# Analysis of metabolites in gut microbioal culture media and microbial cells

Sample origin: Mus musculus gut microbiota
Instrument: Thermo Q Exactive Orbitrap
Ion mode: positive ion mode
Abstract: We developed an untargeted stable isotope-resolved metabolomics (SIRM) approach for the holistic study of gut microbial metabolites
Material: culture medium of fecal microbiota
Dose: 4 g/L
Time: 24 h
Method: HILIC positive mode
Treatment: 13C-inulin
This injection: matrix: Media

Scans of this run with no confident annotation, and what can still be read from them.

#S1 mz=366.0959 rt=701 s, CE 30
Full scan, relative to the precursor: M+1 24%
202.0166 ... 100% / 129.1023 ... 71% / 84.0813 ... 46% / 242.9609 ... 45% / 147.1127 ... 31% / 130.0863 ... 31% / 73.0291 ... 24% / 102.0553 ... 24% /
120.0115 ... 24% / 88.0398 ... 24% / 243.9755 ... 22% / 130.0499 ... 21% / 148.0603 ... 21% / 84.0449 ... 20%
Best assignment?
Tentative formulas, best first: C12H20N3O8S+ (score 0.33, explains 74%). By mass alone: 147.1127 C6H15N2O2+, 130.0863 C6H12NO2+, 130.0499 C5H8NO3+, 129.1023 C6H13N2O+, 102.0553 C4H8NO2+, 88.0398 C3H6NO2+, 84.0813 C5H10N+, 84.0449 C4H6NO+, 73.0291 C3H5O2+.

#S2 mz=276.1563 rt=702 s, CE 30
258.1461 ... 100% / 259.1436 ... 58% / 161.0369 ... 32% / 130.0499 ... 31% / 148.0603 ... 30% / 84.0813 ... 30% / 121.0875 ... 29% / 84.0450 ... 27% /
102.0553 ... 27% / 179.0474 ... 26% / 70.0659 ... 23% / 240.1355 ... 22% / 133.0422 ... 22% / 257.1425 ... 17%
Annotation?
Neutral losses: H2O to 258.1461, 2 H2O to 240.1355. By mass alone: 130.0499 C5H8NO3+, 102.0553 C4H8NO2+, 84.0813 C5H10N+, 84.0450 C4H6NO+.

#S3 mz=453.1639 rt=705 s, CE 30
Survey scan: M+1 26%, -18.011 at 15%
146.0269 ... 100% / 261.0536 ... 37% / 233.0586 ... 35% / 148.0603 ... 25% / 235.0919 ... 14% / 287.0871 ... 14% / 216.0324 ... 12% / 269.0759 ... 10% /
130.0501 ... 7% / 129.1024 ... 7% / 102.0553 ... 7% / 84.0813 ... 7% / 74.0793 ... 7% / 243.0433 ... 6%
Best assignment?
By mass alone: 130.0501 C5H8NO3+, 129.1024 C6H13N2O+, 102.0553 C4H8NO2+, 84.0813 C5H10N+.

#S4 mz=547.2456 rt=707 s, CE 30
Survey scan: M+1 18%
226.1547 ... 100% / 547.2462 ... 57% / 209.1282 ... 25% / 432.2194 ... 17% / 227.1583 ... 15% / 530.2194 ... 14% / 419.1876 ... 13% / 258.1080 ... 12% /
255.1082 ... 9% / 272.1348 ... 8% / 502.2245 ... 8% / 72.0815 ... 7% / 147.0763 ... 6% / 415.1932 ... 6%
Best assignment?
Tentative formulas, best first: C19H39N4O14+ (score 0.70, explains 88%); C20H35N8O10+ (score 0.16, explains 94%). Assuming C19H39N4O14+: peaks explained: 530.2194 C19H36N3O14+, 502.2245 C18H36N3O13+, 432.2194 C15H34N3O11+, 419.1876 C14H31N2O12+, 415.1932 C15H31N2O11+, 272.1348 C9H22NO8+, 258.1080 C10H16N3O5+, 226.1547 C11H20N3O2+, 209.1282 C11H17N2O2+, 147.0763 C5H11N2O3+, 72.0815 C4H10N+. Neutral losses: NH3 to 530.2194.

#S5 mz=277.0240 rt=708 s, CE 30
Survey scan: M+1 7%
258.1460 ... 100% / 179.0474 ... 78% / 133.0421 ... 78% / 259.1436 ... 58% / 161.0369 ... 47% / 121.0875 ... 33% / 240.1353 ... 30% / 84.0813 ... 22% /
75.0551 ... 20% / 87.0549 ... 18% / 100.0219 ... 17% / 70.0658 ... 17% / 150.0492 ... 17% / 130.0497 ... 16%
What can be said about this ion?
Neutral losses: H3PO4 to 179.0474. By mass alone: 130.0497 C5H8NO3+, 87.0549 C3H7N2O+, 75.0551 C2H7N2O+, 70.0658 C4H8N+.

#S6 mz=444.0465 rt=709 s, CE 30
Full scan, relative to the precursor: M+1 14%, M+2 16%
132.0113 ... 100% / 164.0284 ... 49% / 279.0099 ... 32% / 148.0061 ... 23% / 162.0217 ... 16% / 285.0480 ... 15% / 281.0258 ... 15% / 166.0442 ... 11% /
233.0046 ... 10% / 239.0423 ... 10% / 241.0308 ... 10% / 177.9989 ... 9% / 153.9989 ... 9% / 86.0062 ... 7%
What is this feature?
Tentative formulas, best first: C12H19N3O11PS+ (score 0.36, explains 97%).

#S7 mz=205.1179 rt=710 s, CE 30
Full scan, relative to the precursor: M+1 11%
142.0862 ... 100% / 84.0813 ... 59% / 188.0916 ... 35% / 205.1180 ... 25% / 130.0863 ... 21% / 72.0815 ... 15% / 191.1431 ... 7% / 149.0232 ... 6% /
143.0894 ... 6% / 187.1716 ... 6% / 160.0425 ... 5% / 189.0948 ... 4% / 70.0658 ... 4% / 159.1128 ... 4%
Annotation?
[M+H]+ of C8H16N2O4, probably CML - carboxymethyl lysine, NC(CCCCNCC(=O)O)C(=O)O.
Candidates for C8H16N2O4 [M+H]+, with the chance of each: CML - carboxymethyl lysine, NC(CCCCNCC(=O)O)C(=O)O, p=0.71; N-(1-Carboxymethyl)-lysine, NCCCCC(NCC(=O)O)C(=O)O, p=0.05; something else, p=0.24
Fragment ions: m/z 70.0658 C4H8N+; m/z 72.0815 C4H10N+; m/z 84.0813 C5H10N+; m/z 130.0863 C6H12NO2+ (loss of C2H5NO2); m/z 142.0862 C7H12NO2+ (loss of CH5NO2); m/z 188.0916 C8H14NO4+ (loss of NH3); m/z 205.1180 precursor

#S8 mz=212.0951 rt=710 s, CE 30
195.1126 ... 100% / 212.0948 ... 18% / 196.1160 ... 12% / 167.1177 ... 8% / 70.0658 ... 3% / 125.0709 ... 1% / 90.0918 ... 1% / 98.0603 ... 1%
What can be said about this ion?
Tentative composition C7H18NO4S+. Much of the strong signal is not assigned to this ion. The spectrum may be mixed.

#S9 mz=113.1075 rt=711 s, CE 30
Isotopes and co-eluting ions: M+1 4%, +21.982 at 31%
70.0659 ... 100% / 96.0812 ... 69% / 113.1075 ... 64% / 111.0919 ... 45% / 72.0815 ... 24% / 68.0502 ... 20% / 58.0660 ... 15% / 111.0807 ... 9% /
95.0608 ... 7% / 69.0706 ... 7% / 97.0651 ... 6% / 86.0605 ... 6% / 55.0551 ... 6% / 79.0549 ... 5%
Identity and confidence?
Likely formula C6H12N2 ([M+H]+, ion C6H13N2+).
Fragment ions: m/z 55.0551 C4H7+ (loss of C2H6N2); m/z 58.0660 C3H8N+ (loss of C3H5N); m/z 68.0502 C4H6N+ (loss of C2H7N); m/z 69.0706 C5H9+ (loss of CH4N2); m/z 70.0659 C4H8N+ (loss of C2H5N); m/z 72.0815 C4H10N+ (loss of C2H3N); m/z 96.0812 C6H10N+ (loss of NH3); m/z 113.1075 precursor

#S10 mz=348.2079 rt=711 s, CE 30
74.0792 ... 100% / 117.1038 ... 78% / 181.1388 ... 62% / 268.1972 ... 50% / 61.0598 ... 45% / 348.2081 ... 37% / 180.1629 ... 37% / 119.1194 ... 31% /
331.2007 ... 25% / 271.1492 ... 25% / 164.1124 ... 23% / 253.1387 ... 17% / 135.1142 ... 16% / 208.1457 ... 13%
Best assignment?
Not annotated.

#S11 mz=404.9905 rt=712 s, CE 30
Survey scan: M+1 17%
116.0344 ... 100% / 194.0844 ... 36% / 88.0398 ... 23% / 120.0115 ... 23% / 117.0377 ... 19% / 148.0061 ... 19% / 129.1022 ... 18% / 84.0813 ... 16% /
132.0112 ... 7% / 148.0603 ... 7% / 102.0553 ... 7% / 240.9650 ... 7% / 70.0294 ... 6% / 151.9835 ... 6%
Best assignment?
By mass alone: 129.1022 C6H13N2O+, 116.0344 C4H6NO3+, 102.0553 C4H8NO2+, 88.0398 C3H6NO2+, 84.0813 C5H10N+, 70.0294 C3H4NO+.

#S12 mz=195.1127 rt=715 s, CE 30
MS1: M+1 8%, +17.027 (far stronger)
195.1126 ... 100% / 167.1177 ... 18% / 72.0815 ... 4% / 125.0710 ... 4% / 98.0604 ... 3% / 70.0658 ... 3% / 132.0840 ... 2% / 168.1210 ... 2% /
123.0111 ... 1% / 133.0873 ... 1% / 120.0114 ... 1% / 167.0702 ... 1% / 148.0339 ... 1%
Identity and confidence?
Likely formula C10H14N2O2 ([M+H]+, ion C10H15N2O2+).
Candidates for C10H14N2O2 [M+H]+, with the chance of each: O=C1C2CCCN2C(=O)C2CCCN12, p=0.45; C=CCC1NC(=O)C2CCCN2C1=O, p=0.07; CC(C)=C1NC(=O)C2CCCN2C1=O (in silico), p=0.04; 3,6-bis(prop-2-enyl)piperazine-2,5-dione, C=CCC1NC(=O)C(CC=C)NC1=O, p=0.03; something else, p=0.41
Fragment ions: m/z 70.0658 C4H8N+; m/z 72.0815 C4H10N+; m/z 98.0604 C5H8NO+ (loss of C5H7NO); m/z 125.0710 C6H9N2O+ (loss of C4H6O); m/z 167.1177 C9H15N2O+ (loss of CO); m/z 195.1126 precursor

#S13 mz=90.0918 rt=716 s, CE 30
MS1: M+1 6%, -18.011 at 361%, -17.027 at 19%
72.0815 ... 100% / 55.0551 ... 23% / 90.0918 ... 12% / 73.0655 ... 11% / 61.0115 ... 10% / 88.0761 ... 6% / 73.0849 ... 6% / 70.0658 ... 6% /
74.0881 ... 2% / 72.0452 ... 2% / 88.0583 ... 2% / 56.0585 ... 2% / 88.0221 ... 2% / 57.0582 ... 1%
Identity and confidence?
Neutral losses: NH3 to 73.0655, H2O to 72.0815, H2O + NH3 to 55.0551. By mass alone: 88.0761 C4H10NO+, 73.0655 C4H9O+, 72.0815 C4H10N+.

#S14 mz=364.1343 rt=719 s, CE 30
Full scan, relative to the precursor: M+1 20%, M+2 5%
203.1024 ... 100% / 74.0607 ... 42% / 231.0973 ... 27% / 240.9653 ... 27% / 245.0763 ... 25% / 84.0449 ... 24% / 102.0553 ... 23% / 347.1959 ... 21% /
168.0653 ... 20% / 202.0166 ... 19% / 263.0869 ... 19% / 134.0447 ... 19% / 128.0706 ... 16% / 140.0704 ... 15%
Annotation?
Tentative composition C13H22N3O9+.
Candidates for C13H21N3O9 [M+H]+, with the chance of each: Thr-Glu-Asp, CC(O)C(N)C(=O)NC(CCC(=O)O)C(=O)NC(CC(=O)O)C(=O)O, p=0.15; Glu-Thr-Asp, CC(O)C(NC(=O)C(N)CCC(=O)O)C(=O)NC(CC(=O)O)C(=O)O, p=0.04; something else, p=0.81
Fragment ions: m/z 74.0607 C3H8NO+; m/z 84.0449 C4H6NO+; m/z 102.0553 C4H8NO2+; m/z 128.0706 C6H10NO2+; m/z 134.0447 C4H8NO4+; m/z 140.0704 C7H10NO2+; m/z 168.0653 C8H10NO3+; m/z 203.1024 C8H15N2O4+; m/z 231.0973 C9H15N2O5+; m/z 245.0763 C9H13N2O6+; m/z 263.0869 C9H15N2O7+

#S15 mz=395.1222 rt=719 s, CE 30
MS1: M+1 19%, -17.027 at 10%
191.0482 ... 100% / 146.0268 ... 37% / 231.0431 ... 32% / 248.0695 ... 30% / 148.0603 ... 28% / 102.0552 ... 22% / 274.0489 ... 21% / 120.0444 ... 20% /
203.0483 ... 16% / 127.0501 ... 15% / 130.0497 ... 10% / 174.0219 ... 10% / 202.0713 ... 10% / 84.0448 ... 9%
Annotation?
Tentative composition C13H23N4O8S+. This ion alone may not settle the call.
Fragment ions: m/z 84.0448 C4H6NO+; m/z 102.0552 C4H8NO2+; m/z 120.0444 C7H6NO+; m/z 127.0501 C5H7N2O2+; m/z 130.0497 C5H8NO3+; m/z 146.0268 C5H8NO2S+; m/z 148.0603 C5H10NO4+; m/z 174.0219 C6H8NO3S+; m/z 191.0482 C6H11N2O3S+; m/z 202.0713 C8H12NO5+; m/z 203.0483 C7H11N2O3S+; m/z 231.0431 C8H11N2O4S+; m/z 248.0695 C8H14N3O4S+; m/z 274.0489 C9H12N3O5S+

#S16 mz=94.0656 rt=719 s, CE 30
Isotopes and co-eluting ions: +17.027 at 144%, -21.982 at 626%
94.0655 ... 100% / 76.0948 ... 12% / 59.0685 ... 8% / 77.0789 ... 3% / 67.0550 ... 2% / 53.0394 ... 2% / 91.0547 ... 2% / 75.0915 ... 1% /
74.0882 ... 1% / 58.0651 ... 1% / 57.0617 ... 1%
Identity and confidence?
Neutral losses: HCN to 67.0550.

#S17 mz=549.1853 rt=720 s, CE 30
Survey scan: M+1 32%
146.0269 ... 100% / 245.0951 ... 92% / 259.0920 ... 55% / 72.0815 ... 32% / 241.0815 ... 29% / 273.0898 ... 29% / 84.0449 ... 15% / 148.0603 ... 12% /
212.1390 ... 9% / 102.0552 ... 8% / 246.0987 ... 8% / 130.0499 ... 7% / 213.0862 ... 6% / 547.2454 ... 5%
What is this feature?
By mass alone: 130.0499 C5H8NO3+, 102.0552 C4H8NO2+, 84.0449 C4H6NO+, 72.0815 C4H10N+.

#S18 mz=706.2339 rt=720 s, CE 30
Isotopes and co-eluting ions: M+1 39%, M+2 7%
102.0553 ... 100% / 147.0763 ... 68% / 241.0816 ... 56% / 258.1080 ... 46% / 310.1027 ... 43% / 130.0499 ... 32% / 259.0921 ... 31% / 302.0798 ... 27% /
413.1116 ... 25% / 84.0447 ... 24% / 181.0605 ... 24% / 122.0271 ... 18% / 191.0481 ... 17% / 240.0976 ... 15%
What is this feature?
By mass alone: 147.0763 C5H11N2O3+, 130.0499 C5H8NO3+, 102.0553 C4H8NO2+, 84.0447 C4H6NO+.

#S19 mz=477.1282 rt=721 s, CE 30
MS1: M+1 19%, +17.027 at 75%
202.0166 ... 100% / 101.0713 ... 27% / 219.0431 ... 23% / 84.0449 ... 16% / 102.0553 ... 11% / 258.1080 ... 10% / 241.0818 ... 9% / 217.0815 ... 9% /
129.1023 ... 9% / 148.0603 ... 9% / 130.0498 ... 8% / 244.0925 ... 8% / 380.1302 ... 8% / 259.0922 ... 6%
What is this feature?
By mass alone: 130.0498 C5H8NO3+, 129.1023 C6H13N2O+, 102.0553 C4H8NO2+, 101.0713 C4H9N2O+, 84.0449 C4H6NO+.

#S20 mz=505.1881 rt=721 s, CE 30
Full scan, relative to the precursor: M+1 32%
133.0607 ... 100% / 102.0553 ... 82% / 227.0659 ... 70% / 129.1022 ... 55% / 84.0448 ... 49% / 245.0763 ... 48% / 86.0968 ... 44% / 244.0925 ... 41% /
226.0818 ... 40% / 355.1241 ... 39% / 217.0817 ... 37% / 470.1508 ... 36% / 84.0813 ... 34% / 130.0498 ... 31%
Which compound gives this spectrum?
Tentative composition C18H29N6O11+.
Fragment ions: m/z 84.0448 C4H6NO+; m/z 84.0813 C5H10N+; m/z 86.0968 C5H12N+; m/z 102.0553 C4H8NO2+; m/z 129.1022 C6H13N2O+; m/z 130.0498 C5H8NO3+; m/z 133.0607 C4H9N2O3+; m/z 217.0817 C8H13N2O5+; m/z 226.0818 C9H12N3O4+; m/z 227.0659 C9H11N2O5+; m/z 244.0925 C9H14N3O5+; m/z 245.0763 C9H13N2O6+; m/z 470.1508 C18H24N5O10+ (loss of H2O + NH3)

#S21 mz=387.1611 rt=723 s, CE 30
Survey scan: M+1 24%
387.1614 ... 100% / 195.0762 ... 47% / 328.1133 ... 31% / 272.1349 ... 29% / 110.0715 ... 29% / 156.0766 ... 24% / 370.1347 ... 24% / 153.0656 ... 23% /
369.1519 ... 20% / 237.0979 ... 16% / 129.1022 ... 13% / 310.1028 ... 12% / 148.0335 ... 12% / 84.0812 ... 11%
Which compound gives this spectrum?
Tentative formulas, best first: C14H23N6O7+ (score 0.28, explains 93%). Neutral losses: NH3 to 370.1347, H2O to 369.1519. By mass alone: 156.0766 C6H10N3O2+, 129.1022 C6H13N2O+, 110.0715 C5H8N3+, 84.0812 C5H10N+.

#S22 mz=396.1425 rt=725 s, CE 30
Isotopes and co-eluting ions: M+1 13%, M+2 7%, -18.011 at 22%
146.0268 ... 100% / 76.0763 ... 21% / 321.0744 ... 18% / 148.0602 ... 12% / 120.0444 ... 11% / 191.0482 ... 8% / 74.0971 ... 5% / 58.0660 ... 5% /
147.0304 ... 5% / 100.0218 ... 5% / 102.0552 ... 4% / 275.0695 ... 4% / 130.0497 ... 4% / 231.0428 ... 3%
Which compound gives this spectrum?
Tentative formulas, best first: C14H26N3O8S+ (score 0.66, explains 89%). If right, neutral C14H25N3O8S, [M+H]+. Assuming C14H26N3O8S+: assigned ions: 321.0744 C11H17N2O7S+, 275.0695 C10H15N2O5S+, 191.0482 C6H11N2O3S+, 148.0602 C5H10NO4+, 146.0268 C5H8NO2S+, 120.0444 C7H6NO+, 102.0552 C4H8NO2+, 100.0218 C4H6NS+, 76.0763 C3H10NO+, 74.0971 C4H12N+, 58.0660 C3H8N+.

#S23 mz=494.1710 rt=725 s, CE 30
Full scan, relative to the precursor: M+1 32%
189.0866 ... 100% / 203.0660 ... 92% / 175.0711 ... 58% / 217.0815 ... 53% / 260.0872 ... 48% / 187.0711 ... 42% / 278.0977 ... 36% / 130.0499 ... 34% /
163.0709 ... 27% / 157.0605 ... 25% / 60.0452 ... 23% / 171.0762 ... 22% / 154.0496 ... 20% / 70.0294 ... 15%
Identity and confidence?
By mass alone: 171.0762 C7H11N2O3+, 157.0605 C6H9N2O3+, 130.0499 C5H8NO3+, 70.0294 C3H4NO+.

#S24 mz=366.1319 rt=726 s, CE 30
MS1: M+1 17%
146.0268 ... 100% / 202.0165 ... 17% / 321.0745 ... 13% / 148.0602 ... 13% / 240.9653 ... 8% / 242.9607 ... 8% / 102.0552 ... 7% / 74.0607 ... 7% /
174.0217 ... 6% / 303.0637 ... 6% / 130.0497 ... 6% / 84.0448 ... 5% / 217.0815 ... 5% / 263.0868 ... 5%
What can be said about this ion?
Tentative formulas, best first: C13H24N3O7S+ (score 0.11, explains 87%). Neutral losses: C2H7N to 321.0745. By mass alone: 130.0497 C5H8NO3+, 102.0552 C4H8NO2+, 74.0607 C3H8NO+.

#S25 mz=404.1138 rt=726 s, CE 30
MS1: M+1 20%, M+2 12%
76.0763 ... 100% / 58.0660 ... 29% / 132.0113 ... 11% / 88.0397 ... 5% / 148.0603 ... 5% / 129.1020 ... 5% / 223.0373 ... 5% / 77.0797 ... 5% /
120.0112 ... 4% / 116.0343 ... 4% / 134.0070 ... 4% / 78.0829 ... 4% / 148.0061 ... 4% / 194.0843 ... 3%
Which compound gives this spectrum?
By mass alone: 88.0397 C3H6NO2+, 76.0763 C3H10NO+.

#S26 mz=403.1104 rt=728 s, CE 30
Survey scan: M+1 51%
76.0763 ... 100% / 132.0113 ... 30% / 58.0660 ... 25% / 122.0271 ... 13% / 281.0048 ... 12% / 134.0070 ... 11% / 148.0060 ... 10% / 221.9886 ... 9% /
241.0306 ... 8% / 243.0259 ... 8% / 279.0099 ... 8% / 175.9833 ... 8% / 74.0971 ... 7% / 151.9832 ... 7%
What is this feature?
By mass alone: 76.0763 C3H10NO+, 74.0971 C4H12N+.

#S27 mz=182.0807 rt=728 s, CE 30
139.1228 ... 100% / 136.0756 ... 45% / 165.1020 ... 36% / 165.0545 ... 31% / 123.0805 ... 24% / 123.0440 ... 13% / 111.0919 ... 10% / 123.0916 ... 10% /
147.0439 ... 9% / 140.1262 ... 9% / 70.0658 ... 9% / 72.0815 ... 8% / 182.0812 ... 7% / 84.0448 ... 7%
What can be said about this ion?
The ion is C9H12NO3+. The spectrum may be mixed.

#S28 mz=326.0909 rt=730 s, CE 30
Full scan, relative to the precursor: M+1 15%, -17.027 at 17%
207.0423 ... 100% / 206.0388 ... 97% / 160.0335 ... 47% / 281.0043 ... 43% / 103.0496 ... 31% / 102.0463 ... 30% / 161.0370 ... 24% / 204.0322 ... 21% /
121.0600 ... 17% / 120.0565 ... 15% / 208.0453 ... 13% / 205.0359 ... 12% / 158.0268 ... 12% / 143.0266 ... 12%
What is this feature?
No annotation.

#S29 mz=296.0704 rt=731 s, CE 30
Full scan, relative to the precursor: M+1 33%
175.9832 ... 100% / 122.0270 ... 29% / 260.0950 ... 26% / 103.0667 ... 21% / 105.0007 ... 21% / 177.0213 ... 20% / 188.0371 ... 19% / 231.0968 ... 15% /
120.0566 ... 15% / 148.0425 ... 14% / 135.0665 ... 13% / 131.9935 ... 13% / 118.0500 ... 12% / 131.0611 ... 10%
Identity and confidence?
Neutral losses: HCl to 260.0950. By mass alone: 131.0611 C8H7N2+, 118.0500 C4H8NO3+.
